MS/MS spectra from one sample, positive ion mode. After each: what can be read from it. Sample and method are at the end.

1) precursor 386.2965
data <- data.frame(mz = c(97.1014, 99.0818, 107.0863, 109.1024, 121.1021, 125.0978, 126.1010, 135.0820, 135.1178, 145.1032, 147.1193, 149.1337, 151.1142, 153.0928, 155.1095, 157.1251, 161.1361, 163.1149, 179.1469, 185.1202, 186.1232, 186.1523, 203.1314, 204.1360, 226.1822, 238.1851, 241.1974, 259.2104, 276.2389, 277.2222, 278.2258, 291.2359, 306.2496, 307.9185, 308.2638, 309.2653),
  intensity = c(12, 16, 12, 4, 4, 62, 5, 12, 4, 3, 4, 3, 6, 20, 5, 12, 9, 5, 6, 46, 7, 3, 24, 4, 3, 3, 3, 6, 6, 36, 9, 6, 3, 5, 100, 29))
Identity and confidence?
Fragments with one fitting formula: 157.1251 C9H17O2+, 155.1095 C9H15O2+, 97.1014 C7H13+. Formula candidates: C21H40NO5+ (score 0.09, explains 74%). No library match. Retention time: 11.6 min.

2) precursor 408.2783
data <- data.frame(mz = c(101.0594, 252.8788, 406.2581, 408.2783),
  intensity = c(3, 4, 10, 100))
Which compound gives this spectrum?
Ion formula probably C23H38NO5+. Retention time: 13.8 min.

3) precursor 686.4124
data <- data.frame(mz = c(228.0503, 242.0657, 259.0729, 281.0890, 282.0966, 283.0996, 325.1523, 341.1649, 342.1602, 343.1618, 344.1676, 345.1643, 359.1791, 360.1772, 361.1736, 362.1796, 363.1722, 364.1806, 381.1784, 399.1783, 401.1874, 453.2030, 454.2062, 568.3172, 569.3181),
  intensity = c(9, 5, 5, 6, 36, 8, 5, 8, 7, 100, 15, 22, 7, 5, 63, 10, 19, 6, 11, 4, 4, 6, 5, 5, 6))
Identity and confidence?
Formula candidates: C42H56NO7+ (score 0.08, explains 97%). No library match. Retention time: 14.4 min.

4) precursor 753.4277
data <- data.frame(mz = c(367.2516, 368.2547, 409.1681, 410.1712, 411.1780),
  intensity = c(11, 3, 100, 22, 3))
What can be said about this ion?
Formula candidates: C43H61O11+ (score 0.13, explains 100%). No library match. Retention time: 14.4 min.

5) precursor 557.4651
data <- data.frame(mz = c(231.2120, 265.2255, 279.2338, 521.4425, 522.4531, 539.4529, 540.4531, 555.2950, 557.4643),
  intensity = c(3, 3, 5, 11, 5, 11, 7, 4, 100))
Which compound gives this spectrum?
Ion formula probably C36H61O4+. This scan alone may not settle the call. Estimated probability 0.53. Retention time: 18.4 min.
Fragment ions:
  557.4643 precursor
  539.4529 C36H59O3+ (H2O lost)
  521.4425 C36H57O2+ (2 H2O lost)
  279.2338 C18H31O2+
  231.2120 C17H27+

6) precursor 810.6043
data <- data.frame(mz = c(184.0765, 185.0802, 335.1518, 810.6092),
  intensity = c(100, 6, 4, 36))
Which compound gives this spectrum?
Likely formula C46H84NO8P ([M+H]+, ion C46H85NO8P+). Likely class: Glycerophospholipids. Estimated probability 0.84. Retention time: 18.6 min.

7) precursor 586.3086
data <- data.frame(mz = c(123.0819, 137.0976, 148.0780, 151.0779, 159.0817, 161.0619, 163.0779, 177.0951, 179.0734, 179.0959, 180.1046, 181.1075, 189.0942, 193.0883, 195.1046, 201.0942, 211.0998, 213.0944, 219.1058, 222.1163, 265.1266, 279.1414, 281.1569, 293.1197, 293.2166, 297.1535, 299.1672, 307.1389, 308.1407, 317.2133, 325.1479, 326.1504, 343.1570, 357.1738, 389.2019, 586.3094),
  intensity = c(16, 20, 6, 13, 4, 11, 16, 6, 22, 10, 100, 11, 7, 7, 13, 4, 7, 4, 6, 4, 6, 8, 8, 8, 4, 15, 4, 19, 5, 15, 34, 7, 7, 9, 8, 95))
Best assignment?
Formula candidates: C32H44NO9+ (score 0.09, explains 100%). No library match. Retention time: 18.9 min.

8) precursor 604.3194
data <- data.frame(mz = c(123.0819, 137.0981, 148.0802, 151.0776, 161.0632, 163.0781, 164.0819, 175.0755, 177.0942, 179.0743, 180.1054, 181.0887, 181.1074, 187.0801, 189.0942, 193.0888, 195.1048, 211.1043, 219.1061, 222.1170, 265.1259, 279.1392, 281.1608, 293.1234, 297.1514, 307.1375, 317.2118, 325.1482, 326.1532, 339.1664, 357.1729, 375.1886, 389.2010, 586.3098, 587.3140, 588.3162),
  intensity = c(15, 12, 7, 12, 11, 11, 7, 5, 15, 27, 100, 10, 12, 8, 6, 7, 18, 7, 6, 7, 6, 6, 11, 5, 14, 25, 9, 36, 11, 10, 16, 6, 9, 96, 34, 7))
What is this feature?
Mass differences fit H2O to 586.3098. Formula candidates: C29H50NO10S+ (score 0.48, explains 100%); C32H46NO10+ (score 0.43, explains 96%). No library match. Retention time: 18.9 min.

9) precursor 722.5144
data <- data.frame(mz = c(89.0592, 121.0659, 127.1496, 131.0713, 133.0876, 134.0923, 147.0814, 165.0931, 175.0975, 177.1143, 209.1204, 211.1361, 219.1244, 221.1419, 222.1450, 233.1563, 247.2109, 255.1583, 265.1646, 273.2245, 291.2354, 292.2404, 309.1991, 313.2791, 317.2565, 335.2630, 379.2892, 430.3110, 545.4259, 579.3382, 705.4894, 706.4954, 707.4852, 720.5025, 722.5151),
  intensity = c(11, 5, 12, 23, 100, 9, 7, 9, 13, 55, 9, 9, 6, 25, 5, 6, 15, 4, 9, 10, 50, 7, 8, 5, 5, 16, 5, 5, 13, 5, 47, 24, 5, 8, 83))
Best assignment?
Tentatively CCCCCCCCCc1ccc(OCCOCCOCCOCCOCCOCCOCCOCCOCCOCCOCCO)cc1 or a related isomer (C37H68O12, [M+NH4]+). Likely class: Phenol ethers. Estimated probability 0.52. Retention time: 19.8 min.
Fragment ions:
  722.5151 precursor
  705.4894 C37H69O12+ (NH3 lost)
  579.3382 C28H51O12+ (C9H21N lost)
  545.4259 C34H57O5+ (C3H15NO7 lost)
  379.2892 C23H39O4+
  335.2630 C21H35O3+
  291.2354 C19H31O2+
  273.2245 C19H29O+
  265.1646 C12H25O6+
  233.1563 C15H21O2+
  221.1419 C10H21O5+
  219.1244 C10H19O5+
  211.1361 C12H19O3+
  209.1204 C12H17O3+
  177.1143 C8H17O4+
  175.0975 C8H15O4+
  165.0931 C10H13O2+
  147.0814 C10H11O+
  133.0876 C6H13O3+
  131.0713 C6H11O3+
  127.1496 C9H19+
  121.0659 C8H9O+
  89.0592 C4H9O2+
Possible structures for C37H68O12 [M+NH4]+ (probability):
  CCCCCCCCCc1ccc(OCCOCCOCCOCCOCCOCCOCCOCCOCCOCCOCCO)cc1, p=39%
  CCCCCCC(C)(C)c1ccc(OCCOCCOCCOCCOCCOCCOCCOCCOCCOCCOCCO)cc1, p=5%
  CCC(C)CCC(CC)c1ccc(OCCOCCOCCOCCOCCOCCOCCOCCOCCOCCOCCO)cc1, p=5%
  CCCCCC(C)(CC)c1ccc(OCCOCCOCCOCCOCCOCCOCCOCCOCCOCCOCCO)cc1, p=4%
  none of these, p=47%

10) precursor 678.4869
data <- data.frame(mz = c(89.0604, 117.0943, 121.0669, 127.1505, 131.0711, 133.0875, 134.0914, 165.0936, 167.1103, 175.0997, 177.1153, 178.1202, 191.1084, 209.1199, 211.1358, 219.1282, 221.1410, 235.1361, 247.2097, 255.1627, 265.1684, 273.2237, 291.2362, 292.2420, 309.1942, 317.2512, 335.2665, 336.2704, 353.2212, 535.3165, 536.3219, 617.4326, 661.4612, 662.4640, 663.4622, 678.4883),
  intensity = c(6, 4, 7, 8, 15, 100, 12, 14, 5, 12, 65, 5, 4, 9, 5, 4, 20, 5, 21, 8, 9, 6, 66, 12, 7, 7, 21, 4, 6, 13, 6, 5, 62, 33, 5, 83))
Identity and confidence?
Ion formula probably C35H68NO11+. This scan alone may not settle the call. Estimated probability 0.73. Retention time: 19.8 min.
Fragment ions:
  678.4883 precursor
  661.4612 C35H65O11+ (NH3 lost)
  617.4326 C33H61O10+ (C2H7NO lost)
  535.3165 C26H47O11+ (C9H21N lost)
  353.2212 C16H33O8+
  317.2512 C21H33O2+
  309.1942 C14H29O7+
  291.2362 C19H31O2+
  273.2237 C19H29O+
  265.1684 C12H25O6+
  255.1627 C14H23O4+
  247.2097 C17H27O+
  235.1361 C14H19O3+
  221.1410 C10H21O5+
  211.1358 C12H19O3+
  209.1199 C12H17O3+
  177.1153 C8H17O4+
  175.0997 C8H15O4+
  165.0936 C10H13O2+
  133.0875 C6H13O3+
  131.0711 C6H11O3+
  127.1505 C9H19+
  121.0669 C8H9O+
  89.0604 C4H9O2+

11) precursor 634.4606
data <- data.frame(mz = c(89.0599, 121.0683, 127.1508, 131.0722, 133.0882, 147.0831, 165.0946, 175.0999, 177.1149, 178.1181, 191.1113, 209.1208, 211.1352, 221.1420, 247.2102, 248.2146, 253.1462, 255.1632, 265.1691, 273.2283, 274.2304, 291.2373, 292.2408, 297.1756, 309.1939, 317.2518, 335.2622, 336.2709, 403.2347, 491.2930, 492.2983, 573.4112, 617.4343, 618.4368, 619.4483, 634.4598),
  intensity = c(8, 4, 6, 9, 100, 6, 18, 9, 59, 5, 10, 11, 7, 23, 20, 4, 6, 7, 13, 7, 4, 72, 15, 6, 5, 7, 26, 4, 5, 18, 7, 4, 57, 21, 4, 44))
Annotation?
[M+NH4]+ of C33H60O10; best candidate, uncertain: Nonoxynol-9, CCCCCCCCCc1ccc(OCCOCCOCCOCCOCCOCCOCCOCCOCCO)cc1. Estimated probability 0.64. Retention time: 19.9 min.
Fragment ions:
  634.4598 precursor
  617.4343 C33H61O10+ (NH3 lost)
  491.2930 C24H43O10+ (C9H21N lost)
  403.2347 C20H35O8+
  336.2709 C24H34N+
  335.2622 C21H35O3+
  317.2518 C21H33O2+
  309.1939 C14H29O7+
  291.2373 C19H31O2+
  255.1632 C14H23O4+
  253.1462 C14H21O4+
  247.2102 C17H27O+
  221.1420 C10H21O5+
  211.1352 C12H19O3+
  209.1208 C12H17O3+
  177.1149 C8H17O4+
  147.0831 C10H11O+
  133.0882 C6H13O3+
  131.0722 C6H11O3+
  127.1508 C9H19+
  89.0599 C4H9O2+
Possible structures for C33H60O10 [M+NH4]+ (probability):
  Nonoxynol-9, CCCCCCCCCc1ccc(OCCOCCOCCOCCOCCOCCOCCOCCOCCO)cc1, p=64%
  CCC(C)CC(C)(CC)c1ccc(OCCOCCOCCOCCOCCOCCOCCOCCOCCO)cc1, p=5%
  CCC(C)CCC(CC)c1ccc(OCCOCCOCCOCCOCCOCCOCCOCCOCCO)cc1, p=5%
  CCCCCCC(C)(C)c1ccc(OCCOCCOCCOCCOCCOCCOCCOCCOCCO)cc1, p=3%
  none of these, p=23%

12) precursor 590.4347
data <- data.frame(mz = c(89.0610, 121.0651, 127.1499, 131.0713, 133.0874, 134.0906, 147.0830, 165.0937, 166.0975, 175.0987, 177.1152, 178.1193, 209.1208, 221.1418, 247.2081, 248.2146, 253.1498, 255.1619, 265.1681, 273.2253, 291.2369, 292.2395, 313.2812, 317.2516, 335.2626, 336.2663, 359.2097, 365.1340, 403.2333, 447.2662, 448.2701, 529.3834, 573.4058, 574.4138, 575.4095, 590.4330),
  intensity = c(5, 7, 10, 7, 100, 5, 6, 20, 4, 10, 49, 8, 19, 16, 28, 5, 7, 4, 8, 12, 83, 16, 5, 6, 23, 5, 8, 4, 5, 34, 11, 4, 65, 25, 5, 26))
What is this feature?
Mass differences fit NH3 to 573.4058. Fragments with one fitting formula: 127.1499 C9H19+, 89.0610 C4H9O2+. Formula candidates: C31H60NO9+ (score 0.14, explains 92%). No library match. Retention time: 20.1 min.

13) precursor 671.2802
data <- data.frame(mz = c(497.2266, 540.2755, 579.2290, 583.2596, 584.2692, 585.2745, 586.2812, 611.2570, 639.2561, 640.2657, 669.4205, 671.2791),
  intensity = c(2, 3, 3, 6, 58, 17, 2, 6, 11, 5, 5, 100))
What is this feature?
Mass differences fit CH4O to 639.2561, C2H4O2 to 611.2570. Formula: undetermined. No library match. Retention time: 21.3 min.

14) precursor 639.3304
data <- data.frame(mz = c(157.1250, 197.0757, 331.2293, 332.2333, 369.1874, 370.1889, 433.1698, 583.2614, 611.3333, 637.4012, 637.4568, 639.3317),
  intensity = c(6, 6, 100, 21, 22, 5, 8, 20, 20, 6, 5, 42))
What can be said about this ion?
Mass differences fit CO to 611.3333. Fragments with one fitting formula: 157.1250 C9H17O2+. Formula: undetermined. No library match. Retention time: 22.1 min.

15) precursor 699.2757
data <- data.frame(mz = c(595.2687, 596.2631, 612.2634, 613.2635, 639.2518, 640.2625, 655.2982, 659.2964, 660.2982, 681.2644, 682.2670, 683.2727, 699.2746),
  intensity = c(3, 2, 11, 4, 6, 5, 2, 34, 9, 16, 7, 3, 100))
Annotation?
Mass differences fit H2O to 681.2644, C2H4O2 to 639.2518. Formula candidates: C37H44KN2O9+ (score 0.09, explains 86%). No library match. Retention time: 22.6 min.

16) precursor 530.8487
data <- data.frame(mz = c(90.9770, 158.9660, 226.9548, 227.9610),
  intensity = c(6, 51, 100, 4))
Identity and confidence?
Likely inorganic or metal-containing ion. Estimated probability 0.80. Retention time: 28.8 min.

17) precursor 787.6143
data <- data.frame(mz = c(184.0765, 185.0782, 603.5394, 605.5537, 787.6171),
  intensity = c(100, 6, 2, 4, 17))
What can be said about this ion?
Ion formula C44H85NO8P+; adduct and structure open. Likely class: Glycerophospholipids. The selected precursor is its M+1 isotope peak. Estimated probability 0.91. Retention time: 29.5 min.

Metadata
Sample origin: Desmonostoc sp.
Instrument: impact
Fraction: BA5
Strain: Cc2 (strain 142)
Dataset: Fractionation of strain 142 and 5
